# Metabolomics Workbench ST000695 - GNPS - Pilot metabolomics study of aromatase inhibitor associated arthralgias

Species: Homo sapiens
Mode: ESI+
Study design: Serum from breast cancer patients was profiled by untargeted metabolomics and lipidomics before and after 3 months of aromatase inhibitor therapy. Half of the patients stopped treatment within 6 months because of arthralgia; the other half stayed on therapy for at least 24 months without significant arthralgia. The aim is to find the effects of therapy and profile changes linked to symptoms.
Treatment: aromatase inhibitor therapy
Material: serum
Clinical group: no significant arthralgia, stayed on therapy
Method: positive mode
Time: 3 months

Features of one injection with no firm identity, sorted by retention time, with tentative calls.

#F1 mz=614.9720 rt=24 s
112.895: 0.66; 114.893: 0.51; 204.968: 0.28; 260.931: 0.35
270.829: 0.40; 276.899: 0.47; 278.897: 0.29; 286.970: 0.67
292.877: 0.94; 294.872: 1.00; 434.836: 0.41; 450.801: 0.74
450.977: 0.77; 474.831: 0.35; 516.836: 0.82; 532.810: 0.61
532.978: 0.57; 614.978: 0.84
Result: Reads as inorganic or metal-containing ion. (p = 0.80)

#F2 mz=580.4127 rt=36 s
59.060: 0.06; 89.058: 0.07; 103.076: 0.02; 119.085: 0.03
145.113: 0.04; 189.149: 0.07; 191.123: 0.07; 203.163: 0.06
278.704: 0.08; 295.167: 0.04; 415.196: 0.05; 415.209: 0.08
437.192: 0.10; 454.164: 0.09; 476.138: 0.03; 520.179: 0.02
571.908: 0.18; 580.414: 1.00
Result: By mass alone: 103.076 C5H11O2+, 59.060 C2H7N2+.

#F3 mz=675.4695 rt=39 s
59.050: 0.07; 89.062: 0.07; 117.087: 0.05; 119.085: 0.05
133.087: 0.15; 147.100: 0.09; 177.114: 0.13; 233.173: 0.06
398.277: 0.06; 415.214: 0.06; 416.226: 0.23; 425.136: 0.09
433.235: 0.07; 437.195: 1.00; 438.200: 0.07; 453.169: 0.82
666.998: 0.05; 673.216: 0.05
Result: By mass alone: 133.087 C6H13O3+, 59.050 C3H7O+.

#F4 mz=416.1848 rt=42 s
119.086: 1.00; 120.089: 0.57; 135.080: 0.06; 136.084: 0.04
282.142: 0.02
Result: Ranked ion formulas (unconfirmed): C18H30N3O6S+ 0.11. By mass alone: 119.086 C9H11+.

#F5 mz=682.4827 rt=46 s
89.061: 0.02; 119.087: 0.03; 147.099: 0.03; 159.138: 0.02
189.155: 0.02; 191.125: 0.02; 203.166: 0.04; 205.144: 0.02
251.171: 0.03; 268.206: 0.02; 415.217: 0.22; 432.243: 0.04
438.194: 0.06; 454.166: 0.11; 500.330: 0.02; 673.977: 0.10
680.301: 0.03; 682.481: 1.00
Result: By mass alone: 119.087 C9H11+, 89.061 C4H9O2+.

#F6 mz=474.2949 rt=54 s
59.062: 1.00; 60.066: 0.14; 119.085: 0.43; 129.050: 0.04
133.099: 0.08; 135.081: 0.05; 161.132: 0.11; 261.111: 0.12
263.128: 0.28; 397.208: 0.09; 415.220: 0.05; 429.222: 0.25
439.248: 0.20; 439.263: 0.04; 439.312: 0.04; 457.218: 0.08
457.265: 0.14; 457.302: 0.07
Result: By mass alone: 161.132 C12H17+, 135.081 C9H11O+.

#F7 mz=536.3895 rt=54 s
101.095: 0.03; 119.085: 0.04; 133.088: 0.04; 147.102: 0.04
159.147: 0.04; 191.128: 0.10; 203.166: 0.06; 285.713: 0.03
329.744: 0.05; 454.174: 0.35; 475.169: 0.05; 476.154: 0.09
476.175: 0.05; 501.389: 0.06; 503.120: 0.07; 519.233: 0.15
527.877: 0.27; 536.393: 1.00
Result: By mass alone: 119.085 C9H11+.

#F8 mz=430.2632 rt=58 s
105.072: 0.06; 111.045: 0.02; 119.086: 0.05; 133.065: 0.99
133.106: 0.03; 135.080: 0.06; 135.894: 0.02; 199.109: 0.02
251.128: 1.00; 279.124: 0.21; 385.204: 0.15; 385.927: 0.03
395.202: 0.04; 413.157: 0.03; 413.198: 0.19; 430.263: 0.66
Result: Ranked ion formulas (unconfirmed): C22H40NO5S+ 0.09.
